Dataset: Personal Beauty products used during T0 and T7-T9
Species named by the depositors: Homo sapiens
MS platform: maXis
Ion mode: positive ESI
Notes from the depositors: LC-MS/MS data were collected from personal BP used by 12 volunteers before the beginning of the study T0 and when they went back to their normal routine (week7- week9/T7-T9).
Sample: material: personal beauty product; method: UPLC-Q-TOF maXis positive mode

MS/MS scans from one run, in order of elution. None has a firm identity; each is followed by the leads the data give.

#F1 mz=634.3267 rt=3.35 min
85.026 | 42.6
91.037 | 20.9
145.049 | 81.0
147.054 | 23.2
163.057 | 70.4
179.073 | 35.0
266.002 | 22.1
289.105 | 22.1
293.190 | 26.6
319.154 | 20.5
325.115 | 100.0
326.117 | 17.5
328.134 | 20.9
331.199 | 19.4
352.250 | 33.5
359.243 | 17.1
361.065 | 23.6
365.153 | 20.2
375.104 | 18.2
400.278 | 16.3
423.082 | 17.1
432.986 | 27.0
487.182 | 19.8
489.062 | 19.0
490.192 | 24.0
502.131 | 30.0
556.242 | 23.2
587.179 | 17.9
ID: Ion formula probably C26H52NO16+. This ion alone may not settle the call.

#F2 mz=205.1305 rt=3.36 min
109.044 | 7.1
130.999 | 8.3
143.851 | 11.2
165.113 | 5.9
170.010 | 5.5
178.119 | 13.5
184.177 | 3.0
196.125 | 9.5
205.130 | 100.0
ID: Ion formula probably C10H18N2NaO+. This scan alone may not settle the call.

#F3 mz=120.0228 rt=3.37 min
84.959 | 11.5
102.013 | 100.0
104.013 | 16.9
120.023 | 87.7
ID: Ion formula probably C2H6N3OS+.

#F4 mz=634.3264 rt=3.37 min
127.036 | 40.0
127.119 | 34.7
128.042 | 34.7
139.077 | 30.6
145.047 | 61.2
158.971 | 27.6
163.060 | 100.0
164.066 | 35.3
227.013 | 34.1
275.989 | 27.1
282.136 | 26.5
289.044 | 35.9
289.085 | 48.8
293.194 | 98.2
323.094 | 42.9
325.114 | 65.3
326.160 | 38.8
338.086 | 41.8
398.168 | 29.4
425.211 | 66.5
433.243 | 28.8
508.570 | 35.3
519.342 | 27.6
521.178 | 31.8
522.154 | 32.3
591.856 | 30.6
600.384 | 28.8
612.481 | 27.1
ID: Ion formula probably C26H52NO16+. This ion alone may not settle the call.

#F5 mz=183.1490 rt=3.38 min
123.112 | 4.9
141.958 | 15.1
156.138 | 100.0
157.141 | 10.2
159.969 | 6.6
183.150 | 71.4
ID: C10H19N2O+; most likely C10H18N2O as [M+H]+. No structure assigned. This scan alone may not settle the call.
Peak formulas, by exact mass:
- 156.138 C9H18NO+ loss of HCN
- 183.150 precursor

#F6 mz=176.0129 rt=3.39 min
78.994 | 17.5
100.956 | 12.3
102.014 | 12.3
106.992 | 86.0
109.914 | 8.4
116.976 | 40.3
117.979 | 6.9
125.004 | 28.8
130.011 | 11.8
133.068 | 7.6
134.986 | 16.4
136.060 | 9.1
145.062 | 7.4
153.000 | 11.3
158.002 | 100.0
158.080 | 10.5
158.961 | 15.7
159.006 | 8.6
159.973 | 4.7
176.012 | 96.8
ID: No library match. Formula candidates: C4H6N3O3S+ (48% of fragment height). Top candidate: [M+H]+ of C4H5N3O3S. Assuming C4H6N3O3S+: peaks explained: 158.002 C4H4N3O2S+, 134.986 C2H3N2O3S+, 116.976 C2HN2O2S+. Losses from the precursor: H2O to 158.002.

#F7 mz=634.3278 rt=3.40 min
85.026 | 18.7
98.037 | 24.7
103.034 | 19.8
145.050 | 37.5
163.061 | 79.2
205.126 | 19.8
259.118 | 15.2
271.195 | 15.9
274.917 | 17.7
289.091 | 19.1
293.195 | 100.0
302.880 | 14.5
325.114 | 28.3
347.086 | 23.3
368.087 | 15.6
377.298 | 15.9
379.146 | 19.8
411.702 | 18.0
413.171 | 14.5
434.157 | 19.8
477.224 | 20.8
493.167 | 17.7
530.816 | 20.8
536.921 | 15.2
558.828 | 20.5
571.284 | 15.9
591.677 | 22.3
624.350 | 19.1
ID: Ion formula probably C26H52NO16+.

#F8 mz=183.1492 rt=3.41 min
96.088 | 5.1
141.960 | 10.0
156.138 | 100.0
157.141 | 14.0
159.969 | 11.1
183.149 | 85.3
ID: C10H19N2O+; most likely C10H18N2O as [M+H]+. No structure assigned.
Peak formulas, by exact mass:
- 156.138 C9H18NO+ loss of HCN
- 183.149 precursor

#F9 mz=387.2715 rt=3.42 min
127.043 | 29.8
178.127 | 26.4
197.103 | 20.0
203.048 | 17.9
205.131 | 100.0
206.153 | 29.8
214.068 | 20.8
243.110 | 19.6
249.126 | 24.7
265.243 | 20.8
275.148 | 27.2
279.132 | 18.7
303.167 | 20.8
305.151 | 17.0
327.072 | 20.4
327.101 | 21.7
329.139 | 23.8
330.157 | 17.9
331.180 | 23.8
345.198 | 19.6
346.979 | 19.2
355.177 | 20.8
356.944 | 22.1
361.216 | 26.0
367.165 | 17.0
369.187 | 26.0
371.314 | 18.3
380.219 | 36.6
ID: Ion formula C20H36N4NaO2+; adduct and structure open. This scan alone may not settle the call. Some main peaks are unassigned, so the spectrum may be mixed.

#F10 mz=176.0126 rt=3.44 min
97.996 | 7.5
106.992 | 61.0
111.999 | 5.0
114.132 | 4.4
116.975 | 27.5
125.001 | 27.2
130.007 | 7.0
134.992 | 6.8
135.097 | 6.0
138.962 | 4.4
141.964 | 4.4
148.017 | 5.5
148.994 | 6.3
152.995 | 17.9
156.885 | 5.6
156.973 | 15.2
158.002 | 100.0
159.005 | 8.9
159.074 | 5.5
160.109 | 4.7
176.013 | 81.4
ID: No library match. Formula candidates: C4H6N3O3S+ (47% of fragment height). Top candidate: [M+H]+ of C4H5N3O3S. Assuming C4H6N3O3S+: fragments: 158.002 C4H4N3O2S+, 148.017 C3H6N3O2S+, 130.007 C3H4N3OS+, 116.975 C2HN2O2S+. Losses from the precursor: H2O to 158.002.

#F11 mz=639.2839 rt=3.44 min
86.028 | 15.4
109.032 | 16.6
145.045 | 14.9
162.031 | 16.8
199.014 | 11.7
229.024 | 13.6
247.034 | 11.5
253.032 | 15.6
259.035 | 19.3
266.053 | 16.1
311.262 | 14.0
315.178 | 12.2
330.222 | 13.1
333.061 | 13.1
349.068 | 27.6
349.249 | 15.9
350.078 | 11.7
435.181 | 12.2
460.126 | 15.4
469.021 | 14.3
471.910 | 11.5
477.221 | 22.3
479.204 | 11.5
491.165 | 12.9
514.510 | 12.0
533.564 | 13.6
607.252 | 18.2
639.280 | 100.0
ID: C26H48NaO16+; most likely C26H48O16 as [M+Na]+. No structure assigned. This ion alone may not settle the call.
Peak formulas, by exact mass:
- 315.178 C14H28NaO6+
- 435.181 C17H32NaO11+
- 477.221 C18H37O14+
- 607.252 C25H44NaO15+ loss of CH4O
- 639.280 precursor

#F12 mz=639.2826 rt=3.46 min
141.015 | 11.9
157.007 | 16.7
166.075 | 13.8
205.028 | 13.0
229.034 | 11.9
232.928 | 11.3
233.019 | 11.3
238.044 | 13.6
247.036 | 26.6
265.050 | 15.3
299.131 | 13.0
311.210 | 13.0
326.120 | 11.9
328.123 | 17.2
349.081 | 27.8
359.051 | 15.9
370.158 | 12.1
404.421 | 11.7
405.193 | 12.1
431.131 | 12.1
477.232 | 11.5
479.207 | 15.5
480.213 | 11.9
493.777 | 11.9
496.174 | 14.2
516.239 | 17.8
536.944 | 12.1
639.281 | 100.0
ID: C26H48NaO16+; most likely C26H48O16 as [M+Na]+. No structure assigned. This ion alone may not settle the call.
Peak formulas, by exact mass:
- 141.015 C4H6NaO4+
- 265.050 C16H9O4+
- 299.131 C11H23O9+
- 405.193 C15H33O12+
- 479.207 C19H36NaO12+
- 639.281 precursor

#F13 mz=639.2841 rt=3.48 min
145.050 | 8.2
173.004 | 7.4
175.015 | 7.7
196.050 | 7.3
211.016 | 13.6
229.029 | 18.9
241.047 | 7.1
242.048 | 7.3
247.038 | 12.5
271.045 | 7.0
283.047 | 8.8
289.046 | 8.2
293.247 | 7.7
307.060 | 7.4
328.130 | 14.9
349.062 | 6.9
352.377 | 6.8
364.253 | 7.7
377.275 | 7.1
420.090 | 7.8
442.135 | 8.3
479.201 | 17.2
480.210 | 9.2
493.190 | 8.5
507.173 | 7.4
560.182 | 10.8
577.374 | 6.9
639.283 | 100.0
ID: C26H48NaO16+; most likely C26H48O16 as [M+Na]+. No structure assigned. This ion alone may not settle the call.
Peak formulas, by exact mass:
- 145.050 C6H9O4+
- 283.047 C12H11O8+
- 307.060 C18H11O5+
- 493.190 C19H34NaO13+
- 639.283 precursor

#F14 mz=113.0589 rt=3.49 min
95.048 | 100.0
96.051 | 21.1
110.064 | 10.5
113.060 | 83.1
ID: Ion formula probably C6H9O2+.
Structure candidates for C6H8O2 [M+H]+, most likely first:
- 0.14 Parasorbic acid, CC1CC=CC(=O)O1
- 0.86 other
Peak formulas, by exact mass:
- 95.048 C6H7O+ loss of H2O
- 113.060 precursor

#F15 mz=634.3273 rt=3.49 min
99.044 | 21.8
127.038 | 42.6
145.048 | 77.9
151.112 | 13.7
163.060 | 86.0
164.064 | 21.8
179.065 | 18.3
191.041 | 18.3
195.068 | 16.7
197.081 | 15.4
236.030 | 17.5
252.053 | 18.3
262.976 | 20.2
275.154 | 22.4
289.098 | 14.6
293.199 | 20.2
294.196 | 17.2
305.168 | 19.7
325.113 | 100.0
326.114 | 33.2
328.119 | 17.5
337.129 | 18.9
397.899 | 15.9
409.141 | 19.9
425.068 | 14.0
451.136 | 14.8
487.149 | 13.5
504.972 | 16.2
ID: Ion formula probably C26H52NO16+.
Peak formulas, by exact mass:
- 99.044 C5H7O2+
- 127.038 C6H7O3+
- 151.112 C10H15O+
- 163.060 C6H11O5+
- 197.081 C10H13O4+
- 289.098 C23H13+
- 325.113 C12H21O10+
- 328.119 C18H18NO5+
- 337.129 C17H21O7+
